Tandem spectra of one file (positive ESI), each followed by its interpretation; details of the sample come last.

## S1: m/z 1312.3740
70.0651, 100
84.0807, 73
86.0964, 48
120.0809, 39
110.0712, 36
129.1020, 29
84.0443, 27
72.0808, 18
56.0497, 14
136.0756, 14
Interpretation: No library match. No confident formula. By mass alone: 86.0964 C5H12N+, 84.0807 C5H10N+, 70.0651 C4H8N+. Retention time: 304 s.

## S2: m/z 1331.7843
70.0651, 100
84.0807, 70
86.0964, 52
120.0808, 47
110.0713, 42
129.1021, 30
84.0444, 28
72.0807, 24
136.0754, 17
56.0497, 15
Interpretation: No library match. No confident formula. By mass alone: 86.0964 C5H12N+, 84.0807 C5H10N+, 70.0651 C4H8N+. Retention time: 305 s.

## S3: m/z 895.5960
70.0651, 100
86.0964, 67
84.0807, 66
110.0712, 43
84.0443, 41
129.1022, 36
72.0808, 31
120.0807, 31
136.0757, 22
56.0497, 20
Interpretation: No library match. No confident formula. By mass alone: 86.0964 C5H12N+, 84.0807 C5H10N+, 70.0651 C4H8N+. Retention time: 305 s.

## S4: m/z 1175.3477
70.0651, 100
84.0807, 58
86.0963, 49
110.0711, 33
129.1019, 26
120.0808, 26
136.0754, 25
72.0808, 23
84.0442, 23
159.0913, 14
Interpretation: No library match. No confident formula. By mass alone: 86.0963 C5H12N+, 84.0807 C5H10N+, 70.0651 C4H8N+. Retention time: 302 s.

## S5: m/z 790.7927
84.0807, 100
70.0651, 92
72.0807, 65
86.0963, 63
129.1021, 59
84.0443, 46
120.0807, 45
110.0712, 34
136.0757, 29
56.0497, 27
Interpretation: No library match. No confident formula. By mass alone: 84.0807 C5H10N+, 72.0807 C4H10N+, 70.0651 C4H8N+. Retention time: 302 s.

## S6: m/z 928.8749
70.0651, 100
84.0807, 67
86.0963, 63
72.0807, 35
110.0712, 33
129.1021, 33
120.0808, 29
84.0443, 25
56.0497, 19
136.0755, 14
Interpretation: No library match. No confident formula. By mass alone: 86.0963 C5H12N+, 84.0807 C5H10N+, 70.0651 C4H8N+. Retention time: 309 s.

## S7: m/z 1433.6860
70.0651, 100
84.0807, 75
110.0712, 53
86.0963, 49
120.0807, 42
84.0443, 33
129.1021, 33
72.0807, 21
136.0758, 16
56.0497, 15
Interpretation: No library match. No confident formula. By mass alone: 110.0712 C5H8N3+, 84.0807 C5H10N+, 70.0651 C4H8N+. Retention time: 298 s.

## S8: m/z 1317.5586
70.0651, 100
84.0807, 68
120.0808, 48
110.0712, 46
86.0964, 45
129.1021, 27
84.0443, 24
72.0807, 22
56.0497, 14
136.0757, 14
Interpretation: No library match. No confident formula. By mass alone: 110.0712 C5H8N3+, 84.0807 C5H10N+, 70.0651 C4H8N+. Retention time: 296 s.

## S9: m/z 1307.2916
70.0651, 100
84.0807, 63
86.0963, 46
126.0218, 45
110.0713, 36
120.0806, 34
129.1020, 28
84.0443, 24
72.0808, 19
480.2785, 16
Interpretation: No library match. No confident formula. By mass alone: 86.0963 C5H12N+, 84.0807 C5H10N+, 70.0651 C4H8N+. Retention time: 308 s.

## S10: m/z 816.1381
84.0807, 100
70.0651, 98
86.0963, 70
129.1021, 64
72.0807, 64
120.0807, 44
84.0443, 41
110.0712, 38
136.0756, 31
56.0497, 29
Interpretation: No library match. No confident formula. By mass alone: 86.0963 C5H12N+, 84.0807 C5H10N+, 70.0651 C4H8N+. Retention time: 300 s.

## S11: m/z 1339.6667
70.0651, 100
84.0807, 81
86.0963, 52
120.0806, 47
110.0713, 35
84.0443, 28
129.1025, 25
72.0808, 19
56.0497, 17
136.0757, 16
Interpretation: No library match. No confident formula. By mass alone: 86.0963 C5H12N+, 84.0807 C5H10N+, 70.0651 C4H8N+. Retention time: 305 s.

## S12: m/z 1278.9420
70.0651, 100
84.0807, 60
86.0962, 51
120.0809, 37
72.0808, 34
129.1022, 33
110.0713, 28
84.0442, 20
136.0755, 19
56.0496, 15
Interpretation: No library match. No confident formula. By mass alone: 86.0962 C5H12N+, 84.0807 C5H10N+, 70.0651 C4H8N+. Retention time: 309 s.

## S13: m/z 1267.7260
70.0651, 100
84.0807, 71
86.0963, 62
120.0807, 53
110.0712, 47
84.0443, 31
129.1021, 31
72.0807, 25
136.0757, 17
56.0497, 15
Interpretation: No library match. No confident formula. By mass alone: 86.0963 C5H12N+, 84.0807 C5H10N+, 70.0651 C4H8N+. Retention time: 298 s.

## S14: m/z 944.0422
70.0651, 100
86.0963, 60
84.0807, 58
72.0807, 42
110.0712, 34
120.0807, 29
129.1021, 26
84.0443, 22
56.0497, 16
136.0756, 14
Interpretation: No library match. No confident formula. By mass alone: 86.0963 C5H12N+, 84.0807 C5H10N+, 70.0651 C4H8N+. Retention time: 308 s.

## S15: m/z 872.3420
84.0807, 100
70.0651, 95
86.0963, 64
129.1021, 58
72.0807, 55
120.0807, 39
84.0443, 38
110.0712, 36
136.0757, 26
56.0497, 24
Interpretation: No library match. No confident formula. By mass alone: 86.0963 C5H12N+, 84.0807 C5H10N+, 70.0651 C4H8N+. Retention time: 297 s.

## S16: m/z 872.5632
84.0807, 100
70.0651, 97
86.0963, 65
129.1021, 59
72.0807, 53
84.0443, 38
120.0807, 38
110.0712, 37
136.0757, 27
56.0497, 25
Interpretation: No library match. No confident formula. By mass alone: 86.0963 C5H12N+, 84.0807 C5H10N+, 70.0651 C4H8N+. Retention time: 298 s.

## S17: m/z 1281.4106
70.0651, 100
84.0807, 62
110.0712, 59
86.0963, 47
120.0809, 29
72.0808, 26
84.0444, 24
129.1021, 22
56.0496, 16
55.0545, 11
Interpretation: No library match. No confident formula. By mass alone: 110.0712 C5H8N3+, 84.0807 C5H10N+, 70.0651 C4H8N+. Retention time: 308 s.

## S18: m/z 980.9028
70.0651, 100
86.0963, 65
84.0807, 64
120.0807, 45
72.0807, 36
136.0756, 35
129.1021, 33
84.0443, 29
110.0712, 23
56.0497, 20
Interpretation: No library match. No confident formula. By mass alone: 86.0963 C5H12N+, 84.0807 C5H10N+, 70.0651 C4H8N+. Retention time: 299 s.

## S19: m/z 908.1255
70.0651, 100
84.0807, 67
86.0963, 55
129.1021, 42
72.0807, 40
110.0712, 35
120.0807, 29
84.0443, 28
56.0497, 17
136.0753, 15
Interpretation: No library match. No confident formula. By mass alone: 86.0963 C5H12N+, 84.0807 C5H10N+, 70.0651 C4H8N+. Retention time: 309 s.

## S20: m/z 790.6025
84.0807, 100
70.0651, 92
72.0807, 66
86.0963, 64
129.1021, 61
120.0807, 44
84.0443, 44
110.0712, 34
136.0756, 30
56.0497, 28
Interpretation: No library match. No confident formula. By mass alone: 84.0807 C5H10N+, 72.0807 C4H10N+, 70.0651 C4H8N+. Retention time: 297 s.

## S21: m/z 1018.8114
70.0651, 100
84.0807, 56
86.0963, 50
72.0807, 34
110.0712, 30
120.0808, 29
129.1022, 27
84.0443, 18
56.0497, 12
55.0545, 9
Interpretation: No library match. No confident formula. By mass alone: 86.0963 C5H12N+, 84.0807 C5H10N+, 70.0651 C4H8N+. Retention time: 308 s.

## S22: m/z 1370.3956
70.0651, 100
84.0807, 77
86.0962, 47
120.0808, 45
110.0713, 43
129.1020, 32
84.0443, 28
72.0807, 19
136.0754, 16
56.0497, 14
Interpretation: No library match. No confident formula. By mass alone: 86.0962 C5H12N+, 84.0807 C5H10N+, 70.0651 C4H8N+. Retention time: 306 s.

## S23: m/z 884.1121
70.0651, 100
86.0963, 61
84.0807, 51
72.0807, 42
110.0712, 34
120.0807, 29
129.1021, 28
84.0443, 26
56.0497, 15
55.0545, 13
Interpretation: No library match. No confident formula. By mass alone: 86.0963 C5H12N+, 84.0807 C5H10N+, 70.0651 C4H8N+. Retention time: 307 s.

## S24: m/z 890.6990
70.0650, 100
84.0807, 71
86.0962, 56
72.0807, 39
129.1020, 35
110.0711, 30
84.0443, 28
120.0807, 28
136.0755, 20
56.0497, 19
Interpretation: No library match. No confident formula. By mass alone: 86.0962 C5H12N+, 84.0807 C5H10N+, 70.0650 C4H8N+. Retention time: 302 s.

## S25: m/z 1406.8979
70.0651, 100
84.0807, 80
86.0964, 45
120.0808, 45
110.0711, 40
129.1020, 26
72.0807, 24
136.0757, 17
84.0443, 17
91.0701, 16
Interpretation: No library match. No confident formula. By mass alone: 86.0964 C5H12N+, 84.0807 C5H10N+, 70.0651 C4H8N+. Retention time: 307 s.

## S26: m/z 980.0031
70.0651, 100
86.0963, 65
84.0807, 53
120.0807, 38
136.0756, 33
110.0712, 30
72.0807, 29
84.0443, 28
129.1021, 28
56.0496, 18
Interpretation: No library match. No confident formula. By mass alone: 86.0963 C5H12N+, 84.0807 C5H10N+, 70.0651 C4H8N+. Retention time: 299 s.

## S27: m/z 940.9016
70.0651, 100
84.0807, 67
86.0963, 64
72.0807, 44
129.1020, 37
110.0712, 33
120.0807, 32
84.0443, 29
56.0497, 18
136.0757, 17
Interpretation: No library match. No confident formula. By mass alone: 86.0963 C5H12N+, 84.0807 C5H10N+, 70.0651 C4H8N+. Retention time: 309 s.

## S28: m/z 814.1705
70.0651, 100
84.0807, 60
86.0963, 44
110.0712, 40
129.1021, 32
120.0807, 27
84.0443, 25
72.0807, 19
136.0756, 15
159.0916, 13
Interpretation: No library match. No confident formula. By mass alone: 86.0963 C5H12N+, 84.0807 C5H10N+, 70.0651 C4H8N+. Retention time: 298 s.

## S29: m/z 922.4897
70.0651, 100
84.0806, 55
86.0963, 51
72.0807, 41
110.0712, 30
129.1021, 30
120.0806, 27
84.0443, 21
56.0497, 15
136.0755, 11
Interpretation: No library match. No confident formula. By mass alone: 86.0963 C5H12N+, 84.0806 C5H10N+, 70.0651 C4H8N+. Retention time: 308 s.

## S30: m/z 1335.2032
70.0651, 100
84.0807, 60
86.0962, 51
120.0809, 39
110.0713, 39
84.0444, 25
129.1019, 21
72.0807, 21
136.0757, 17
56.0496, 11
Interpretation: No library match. No confident formula. By mass alone: 86.0962 C5H12N+, 84.0807 C5H10N+, 70.0651 C4H8N+. Retention time: 303 s.

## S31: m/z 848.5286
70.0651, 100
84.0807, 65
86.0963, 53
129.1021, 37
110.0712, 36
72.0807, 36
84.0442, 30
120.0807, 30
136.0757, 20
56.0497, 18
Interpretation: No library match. No confident formula. By mass alone: 86.0963 C5H12N+, 84.0807 C5H10N+, 70.0651 C4H8N+. Retention time: 298 s.

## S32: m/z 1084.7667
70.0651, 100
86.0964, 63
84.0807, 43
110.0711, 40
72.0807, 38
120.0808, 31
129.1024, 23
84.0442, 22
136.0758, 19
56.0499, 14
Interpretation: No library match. No confident formula. By mass alone: 86.0964 C5H12N+, 84.0807 C5H10N+, 70.0651 C4H8N+. Retention time: 310 s.

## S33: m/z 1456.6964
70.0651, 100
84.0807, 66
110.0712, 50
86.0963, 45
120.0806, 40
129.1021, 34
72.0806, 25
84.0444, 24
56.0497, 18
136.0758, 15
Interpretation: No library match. No confident formula. By mass alone: 110.0712 C5H8N3+, 84.0807 C5H10N+, 70.0651 C4H8N+. Retention time: 309 s.

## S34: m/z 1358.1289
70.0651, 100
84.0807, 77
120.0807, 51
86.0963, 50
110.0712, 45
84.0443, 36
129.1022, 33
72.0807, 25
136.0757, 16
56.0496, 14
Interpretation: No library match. No confident formula. By mass alone: 86.0963 C5H12N+, 84.0807 C5H10N+, 70.0651 C4H8N+. Retention time: 306 s.

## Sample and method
Sample origin: Mus musculus
Instrument: Q Exactive
Material: liver
Extract: 70% methanol
Data set: BAAT knockout mouse metabolome
